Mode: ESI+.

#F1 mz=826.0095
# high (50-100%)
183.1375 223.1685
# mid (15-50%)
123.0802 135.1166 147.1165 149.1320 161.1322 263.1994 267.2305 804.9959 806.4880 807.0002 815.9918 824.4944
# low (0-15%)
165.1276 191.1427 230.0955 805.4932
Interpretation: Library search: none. Formula: undetermined. RT 14.1 min.

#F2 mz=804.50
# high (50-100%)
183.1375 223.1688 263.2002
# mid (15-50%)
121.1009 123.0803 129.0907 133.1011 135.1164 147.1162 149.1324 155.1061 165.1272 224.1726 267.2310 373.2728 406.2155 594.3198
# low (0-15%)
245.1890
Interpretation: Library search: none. Formula: undetermined. By mass alone: 149.1324 C11H17+, 133.1011 C10H13+. RT 14.2 min.

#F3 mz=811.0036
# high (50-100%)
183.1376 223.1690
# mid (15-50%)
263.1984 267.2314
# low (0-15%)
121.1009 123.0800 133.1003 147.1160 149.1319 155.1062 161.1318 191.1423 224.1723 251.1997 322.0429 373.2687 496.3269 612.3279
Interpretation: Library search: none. Formula: undetermined. RT 14.2 min.

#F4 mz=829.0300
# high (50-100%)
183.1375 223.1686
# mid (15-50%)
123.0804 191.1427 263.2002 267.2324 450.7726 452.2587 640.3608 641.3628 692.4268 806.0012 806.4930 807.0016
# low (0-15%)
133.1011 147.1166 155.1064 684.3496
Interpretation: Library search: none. Formula: undetermined. By mass alone: 133.1011 C10H13+. RT 14.2 min.

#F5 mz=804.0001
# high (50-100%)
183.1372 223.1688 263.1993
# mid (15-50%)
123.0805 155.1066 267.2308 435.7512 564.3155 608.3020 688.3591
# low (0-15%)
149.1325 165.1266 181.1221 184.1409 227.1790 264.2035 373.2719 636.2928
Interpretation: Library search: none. Formula: undetermined. By mass alone: 149.1325 C11H17+. RT 14.3 min.

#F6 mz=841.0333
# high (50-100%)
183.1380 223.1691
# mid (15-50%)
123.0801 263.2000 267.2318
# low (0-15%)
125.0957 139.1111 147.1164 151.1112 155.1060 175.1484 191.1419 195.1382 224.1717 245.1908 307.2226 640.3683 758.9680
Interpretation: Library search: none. Formula: undetermined. RT 14.3 min.

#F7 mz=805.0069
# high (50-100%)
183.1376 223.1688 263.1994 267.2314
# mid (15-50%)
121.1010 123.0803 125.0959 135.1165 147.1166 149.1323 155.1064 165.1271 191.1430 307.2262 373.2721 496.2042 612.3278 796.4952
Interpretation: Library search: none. Formula: undetermined. By mass alone: 121.1010 C9H13+. RT 14.6 min.

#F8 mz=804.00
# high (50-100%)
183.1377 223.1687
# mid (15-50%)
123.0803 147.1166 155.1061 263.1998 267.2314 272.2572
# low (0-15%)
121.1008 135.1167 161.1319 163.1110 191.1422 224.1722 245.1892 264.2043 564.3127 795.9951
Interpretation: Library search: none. Formula: undetermined. By mass alone: 135.1167 C10H15+. RT 14.7 min.

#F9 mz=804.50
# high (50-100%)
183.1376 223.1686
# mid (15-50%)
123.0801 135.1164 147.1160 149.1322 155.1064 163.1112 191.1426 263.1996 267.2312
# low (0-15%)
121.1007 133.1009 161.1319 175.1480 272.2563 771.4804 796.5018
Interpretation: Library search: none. Formula: undetermined. RT 14.7 min.

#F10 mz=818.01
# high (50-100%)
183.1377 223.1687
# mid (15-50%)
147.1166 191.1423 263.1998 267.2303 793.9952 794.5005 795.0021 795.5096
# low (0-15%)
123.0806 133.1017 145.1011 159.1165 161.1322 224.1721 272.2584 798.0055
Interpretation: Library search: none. Formula: undetermined. By mass alone: 145.1011 C11H13+, 133.1017 C10H13+. RT 14.9 min.

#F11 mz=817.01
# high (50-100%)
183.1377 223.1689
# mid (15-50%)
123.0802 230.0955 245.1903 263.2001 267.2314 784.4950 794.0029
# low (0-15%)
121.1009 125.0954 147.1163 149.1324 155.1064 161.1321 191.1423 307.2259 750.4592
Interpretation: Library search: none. Formula: undetermined. By mass alone: 149.1324 C11H17+, 121.1009 C9H13+. RT 15.0 min.

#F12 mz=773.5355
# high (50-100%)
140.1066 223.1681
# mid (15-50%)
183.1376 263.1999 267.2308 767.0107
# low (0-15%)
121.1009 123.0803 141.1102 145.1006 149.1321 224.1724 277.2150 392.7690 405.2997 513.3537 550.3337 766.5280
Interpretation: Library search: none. Formula: undetermined. RT 15.2 min.

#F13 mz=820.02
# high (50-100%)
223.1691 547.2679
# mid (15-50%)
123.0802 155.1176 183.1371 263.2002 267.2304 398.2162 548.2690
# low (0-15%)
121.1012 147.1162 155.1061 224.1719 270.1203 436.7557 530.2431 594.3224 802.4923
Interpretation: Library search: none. Formula: undetermined. By mass alone: 121.1012 C9H13+. RT 15.4 min.

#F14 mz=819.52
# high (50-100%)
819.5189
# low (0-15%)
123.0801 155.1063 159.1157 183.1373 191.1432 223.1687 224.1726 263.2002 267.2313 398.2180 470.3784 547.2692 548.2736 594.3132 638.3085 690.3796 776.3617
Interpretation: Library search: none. Formula: undetermined. RT 15.4 min.

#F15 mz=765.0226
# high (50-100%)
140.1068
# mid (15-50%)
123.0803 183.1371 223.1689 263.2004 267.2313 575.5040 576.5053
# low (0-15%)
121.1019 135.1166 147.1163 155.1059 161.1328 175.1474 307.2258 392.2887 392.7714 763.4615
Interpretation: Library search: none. Formula: undetermined. By mass alone: 161.1328 C12H17+, 121.1019 C9H13+. RT 15.5 min.

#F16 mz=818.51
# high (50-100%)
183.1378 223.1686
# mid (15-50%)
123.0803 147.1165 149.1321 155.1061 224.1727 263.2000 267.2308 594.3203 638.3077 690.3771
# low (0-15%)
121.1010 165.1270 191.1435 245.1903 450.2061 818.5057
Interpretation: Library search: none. Formula: undetermined. By mass alone: 121.1010 C9H13+. RT 15.6 min.

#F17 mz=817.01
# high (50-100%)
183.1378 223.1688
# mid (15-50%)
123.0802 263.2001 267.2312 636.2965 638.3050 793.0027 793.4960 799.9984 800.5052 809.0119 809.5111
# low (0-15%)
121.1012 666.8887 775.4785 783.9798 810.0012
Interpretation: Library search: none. Formula: undetermined. By mass alone: 121.1012 C9H13+. RT 15.7 min.

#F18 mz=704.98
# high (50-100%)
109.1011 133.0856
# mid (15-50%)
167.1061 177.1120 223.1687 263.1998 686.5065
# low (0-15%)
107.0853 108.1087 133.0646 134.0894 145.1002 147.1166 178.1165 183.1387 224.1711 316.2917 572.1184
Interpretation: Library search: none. Formula: undetermined. By mass alone: 109.1011 C8H13+, 107.0853 C8H11+. RT 19.1 min.

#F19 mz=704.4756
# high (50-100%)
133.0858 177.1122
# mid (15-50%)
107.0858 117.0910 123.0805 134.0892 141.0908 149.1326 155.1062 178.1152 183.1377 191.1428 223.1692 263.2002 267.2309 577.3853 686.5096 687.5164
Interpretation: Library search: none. Formula: undetermined. By mass alone: 149.1326 C11H17+, 107.0858 C8H11+. RT 20.3 min.

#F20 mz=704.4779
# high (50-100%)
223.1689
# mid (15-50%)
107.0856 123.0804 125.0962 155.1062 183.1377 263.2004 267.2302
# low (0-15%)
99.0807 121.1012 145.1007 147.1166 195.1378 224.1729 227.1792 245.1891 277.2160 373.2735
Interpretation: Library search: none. Formula: undetermined. By mass alone: 121.1012 C9H13+, 107.0856 C8H11+, 99.0807 C6H11O+. RT 21.0 min.

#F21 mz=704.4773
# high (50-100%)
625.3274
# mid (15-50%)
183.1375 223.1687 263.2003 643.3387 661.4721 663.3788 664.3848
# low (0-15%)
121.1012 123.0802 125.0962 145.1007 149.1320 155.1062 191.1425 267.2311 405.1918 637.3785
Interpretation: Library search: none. Formula: undetermined. By mass alone: 121.1012 C9H13+. RT 21.5 min.

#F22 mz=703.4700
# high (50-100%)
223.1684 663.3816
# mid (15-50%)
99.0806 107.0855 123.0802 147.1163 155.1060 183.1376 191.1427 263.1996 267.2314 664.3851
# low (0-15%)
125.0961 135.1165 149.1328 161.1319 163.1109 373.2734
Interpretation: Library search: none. Formula: undetermined. By mass alone: 149.1328 C11H17+, 107.0855 C8H11+, 99.0806 C6H11O+. RT 21.5 min.

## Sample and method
Species: Theonella swinhoei
Acquired on: Q Exactive
Preparation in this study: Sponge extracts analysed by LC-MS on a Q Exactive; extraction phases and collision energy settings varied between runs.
Title: Theonella swinhoei (white chemotype)
